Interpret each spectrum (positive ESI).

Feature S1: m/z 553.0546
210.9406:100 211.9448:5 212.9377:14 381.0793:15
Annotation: Likely inorganic or metal-containing ion. Retention 0.3 min.

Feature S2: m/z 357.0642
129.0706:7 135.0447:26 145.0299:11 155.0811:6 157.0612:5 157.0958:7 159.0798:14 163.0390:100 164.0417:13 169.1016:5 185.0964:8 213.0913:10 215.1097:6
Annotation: Low-mass fragments fit 169.1016 C13H13+, 129.0706 C10H9+. Retention 2.1 min.

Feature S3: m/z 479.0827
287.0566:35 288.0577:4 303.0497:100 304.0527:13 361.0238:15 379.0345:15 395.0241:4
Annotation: Ion C21H19O13+, likely [M+H]+ of C21H18O13; structure open. Likely class: Flavonoids. Retention 3.8 min.
Annotated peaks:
287.0566: C15H11O6+
303.0497: C15H11O7+
395.0241: C16H11O12+

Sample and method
Source given for the study: food metagenome
Acquired on: maXis
Preparation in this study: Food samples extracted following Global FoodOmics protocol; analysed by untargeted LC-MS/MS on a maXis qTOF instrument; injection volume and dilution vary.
Material: lettuce
Method: dilution 1x
Project: GFOP - subsets - Qemistree
